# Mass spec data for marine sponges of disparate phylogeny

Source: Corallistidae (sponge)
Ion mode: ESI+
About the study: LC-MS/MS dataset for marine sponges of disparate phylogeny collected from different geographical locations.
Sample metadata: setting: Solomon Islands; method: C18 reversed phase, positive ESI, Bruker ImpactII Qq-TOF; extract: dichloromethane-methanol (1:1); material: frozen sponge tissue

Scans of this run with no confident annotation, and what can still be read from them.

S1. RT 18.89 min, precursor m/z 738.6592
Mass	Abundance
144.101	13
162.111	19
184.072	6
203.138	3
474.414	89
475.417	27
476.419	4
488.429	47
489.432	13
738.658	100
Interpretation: Ranked ion formulas (unconfirmed): C45H88NO6+ (96% of fragment height). Under C45H88NO6+: peaks explained: 488.429 C28H58NO5+, 474.414 C27H56NO5+, 162.111 C7H16NO3+. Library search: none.

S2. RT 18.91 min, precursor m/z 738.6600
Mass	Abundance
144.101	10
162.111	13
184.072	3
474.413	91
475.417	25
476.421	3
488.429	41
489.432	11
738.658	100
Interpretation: Ranked ion formulas (unconfirmed): C45H88NO6+ (97% of fragment height). Under C45H88NO6+: main product ions: 488.429 C28H58NO5+, 474.413 C27H56NO5+, 162.111 C7H16NO3+. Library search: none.

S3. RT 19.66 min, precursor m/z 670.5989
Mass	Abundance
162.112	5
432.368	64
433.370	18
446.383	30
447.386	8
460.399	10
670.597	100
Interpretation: Ranked ion formulas (unconfirmed): C40H80NO6+ (100% of fragment height). Under C40H80NO6+: assigned ions: 460.399 C26H54NO5+, 446.383 C25H52NO5+, 432.368 C24H50NO5+, 162.112 C7H16NO3+. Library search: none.

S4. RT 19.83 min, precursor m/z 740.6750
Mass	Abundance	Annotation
144.101	5	C7H14NO2+
162.112	6	C7H16NO3+
184.072	7
236.148	2
474.413	21	C27H56NO5+
475.417	5
488.428	87	C28H58NO5+
489.432	27
490.435	4
502.445	10	C29H60NO5+
503.448	3
738.658	47
740.673	100	C45H90NO6+ precursor
Interpretation: Best ion formula, uncertain: C45H90NO6+.

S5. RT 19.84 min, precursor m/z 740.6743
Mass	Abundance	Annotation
144.101	6	C7H14NO2+
162.111	7	C7H16NO3+
184.072	6
236.148	2
474.413	22	C27H56NO5+
475.417	6
488.429	90	C28H58NO5+
489.432	26
490.435	4
502.444	10	C29H60NO5+
503.448	3
738.657	47
740.672	100	C45H90NO6+ precursor
Interpretation: Best ion formula, uncertain: C45H90NO6+.

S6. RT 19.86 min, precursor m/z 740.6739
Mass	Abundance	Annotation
144.101	5	C7H14NO2+
162.111	5	C7H16NO3+
184.072	7
236.149	3
474.413	22	C27H56NO5+
475.417	7
488.429	84	C28H58NO5+
489.432	27
490.435	4
502.445	10	C29H60NO5+
503.447	4
738.658	45
740.673	100	C45H90NO6+ precursor
Interpretation: Best ion formula, uncertain: C45H90NO6+.

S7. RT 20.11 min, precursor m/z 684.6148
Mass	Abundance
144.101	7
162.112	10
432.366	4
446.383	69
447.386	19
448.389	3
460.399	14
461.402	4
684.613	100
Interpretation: Ranked ion formulas (unconfirmed): C41H82NO6+ (86% of fragment height). Under C41H82NO6+: fragment formulas: 460.399 C26H54NO5+, 446.383 C25H52NO5+, 432.366 C24H50NO5+, 162.112 C7H16NO3+. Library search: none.

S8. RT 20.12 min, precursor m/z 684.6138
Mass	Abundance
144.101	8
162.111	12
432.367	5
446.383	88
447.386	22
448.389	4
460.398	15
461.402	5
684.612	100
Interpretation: Ranked ion formulas (unconfirmed): C41H82NO6+ (89% of fragment height). Under C41H82NO6+: fragment formulas: 460.398 C26H54NO5+, 446.383 C25H52NO5+, 432.367 C24H50NO5+, 162.111 C7H16NO3+. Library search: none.

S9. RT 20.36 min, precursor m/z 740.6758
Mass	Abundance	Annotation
144.101	8	C7H14NO2+
162.112	8	C7H16NO3+
184.073	13
236.149	14	C10H22NO5+
472.361	3	C26H50NO6+
474.414	31	C27H56NO5+
475.417	9
486.376	3	C27H52NO6+
488.430	70	C28H58NO5+
489.433	22
490.433	3
500.392	9	C28H54NO6+
501.396	3
502.409	8	C28H56NO6+
502.445	16	C29H60NO5+
503.410	3
503.449	4
738.630	34
738.655	42
740.674	100	C45H90NO6+ precursor
Interpretation: Best ion formula, uncertain: C45H90NO6+.

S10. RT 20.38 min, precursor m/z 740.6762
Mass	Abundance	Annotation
144.101	9	C7H14NO2+
162.112	6	C7H16NO3+
184.072	13
236.149	12	C10H22NO5+
472.361	4	C26H50NO6+
474.414	33	C27H56NO5+
475.417	9
486.379	3	C27H52NO6+
488.430	67	C28H58NO5+
489.433	20
490.441	4	C28H60NO5+
500.394	8	C28H54NO6+
501.399	3
502.409	8	C28H56NO6+
502.445	14	C29H60NO5+
503.449	4
738.655	41
740.674	100	C45H90NO6+ precursor
Interpretation: Best ion formula, uncertain: C45H90NO6+.

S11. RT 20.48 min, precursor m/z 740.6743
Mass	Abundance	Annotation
144.101	7	C7H14NO2+
162.113	7	C7H16NO3+
184.072	9
236.148	11	C10H22NO5+
474.379	6	C26H52NO6+
474.414	31	C27H56NO5+
475.417	11
486.376	5	C27H52NO6+
488.430	57	C28H58NO5+
489.432	16
500.395	8	C28H54NO6+
502.410	5	C28H56NO6+
502.446	11	C29H60NO5+
503.447	6
738.656	35
740.674	100	C45H90NO6+ precursor
Interpretation: Best ion formula, uncertain: C45H90NO6+.

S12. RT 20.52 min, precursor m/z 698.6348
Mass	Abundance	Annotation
100.075	2	C5H10NO+
130.086	4	C6H12NO2+
144.101	22	C7H14NO2+
145.105	2
162.112	35	C7H16NO3+
163.115	3
199.107	3
201.123	3
203.139	6
446.383	18	C25H52NO5+
447.385	6
460.398	41	C26H54NO5+
461.402	12
462.404	2
472.399	3	C27H54NO5+
474.413	1
695.542	3
696.613	8
698.633	100	C42H84NO6+ precursor
Interpretation: Best ion formula, uncertain: C42H84NO6+.

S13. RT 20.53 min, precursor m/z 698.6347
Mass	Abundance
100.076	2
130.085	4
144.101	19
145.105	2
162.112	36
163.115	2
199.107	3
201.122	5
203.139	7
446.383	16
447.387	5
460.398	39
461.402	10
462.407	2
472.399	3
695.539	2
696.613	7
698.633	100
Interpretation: Ranked ion formulas (unconfirmed): C42H84NO6+ (74% of fragment height). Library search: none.

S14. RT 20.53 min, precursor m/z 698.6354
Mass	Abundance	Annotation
100.075	2	C5H10NO+
130.085	4	C6H12NO2+
144.101	20	C7H14NO2+
145.105	1
157.133	1
162.112	34	C7H16NO3+
163.114	3
199.107	1
201.122	4
203.138	6
426.368	1
446.383	18	C25H52NO5+
447.386	5
448.389	1
460.398	37	C26H54NO5+
461.402	11
462.406	2
472.399	2	C27H54NO5+
695.540	2
696.612	7
698.633	100	C42H84NO6+ precursor
Interpretation: Best ion formula, uncertain: C42H84NO6+.

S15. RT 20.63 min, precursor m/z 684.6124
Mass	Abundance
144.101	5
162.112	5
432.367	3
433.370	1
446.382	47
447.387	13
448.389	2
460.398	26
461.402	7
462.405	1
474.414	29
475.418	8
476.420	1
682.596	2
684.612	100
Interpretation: Ranked ion formulas (unconfirmed): C41H82NO6+ (91% of fragment height). Under C41H82NO6+: main product ions: 474.414 C27H56NO5+, 460.398 C26H54NO5+, 446.382 C25H52NO5+, 432.367 C24H50NO5+, 162.112 C7H16NO3+. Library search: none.

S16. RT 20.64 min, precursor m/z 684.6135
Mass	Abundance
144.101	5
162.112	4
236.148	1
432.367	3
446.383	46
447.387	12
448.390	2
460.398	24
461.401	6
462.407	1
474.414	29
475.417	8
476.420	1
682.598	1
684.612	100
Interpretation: Ranked ion formulas (unconfirmed): C41H82NO6+ (90% of fragment height). Under C41H82NO6+: main product ions: 474.414 C27H56NO5+, 460.398 C26H54NO5+, 446.383 C25H52NO5+, 432.367 C24H50NO5+, 162.112 C7H16NO3+. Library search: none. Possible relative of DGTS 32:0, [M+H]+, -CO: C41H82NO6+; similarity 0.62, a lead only.

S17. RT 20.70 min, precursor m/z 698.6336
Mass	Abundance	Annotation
100.075	1
130.086	2	C6H12NO2+
144.101	11	C7H14NO2+
162.112	21	C7H16NO3+
163.115	1
199.107	1
201.123	2
203.138	4
446.382	11	C25H52NO5+
447.386	3
460.398	44	C26H54NO5+
461.402	12
462.405	2
696.612	2
698.632	100	C42H84NO6+ precursor
Interpretation: Best ion formula, uncertain: C42H84NO6+.

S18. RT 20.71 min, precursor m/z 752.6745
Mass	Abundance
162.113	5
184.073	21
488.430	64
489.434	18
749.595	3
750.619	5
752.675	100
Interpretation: Ranked ion formulas (unconfirmed): C46H90NO6+ (83% of fragment height). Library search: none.

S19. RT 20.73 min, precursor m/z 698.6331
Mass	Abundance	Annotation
100.075	1
130.085	2	C6H12NO2+
144.101	9	C7H14NO2+
162.112	15	C7H16NO3+
163.115	1
201.123	1
203.138	3
446.382	9	C25H52NO5+
447.386	2
460.398	43	C26H54NO5+
461.402	12
462.405	2
696.613	1
698.631	100	C42H84NO6+ precursor
Interpretation: Best ion formula, uncertain: C42H84NO6+.
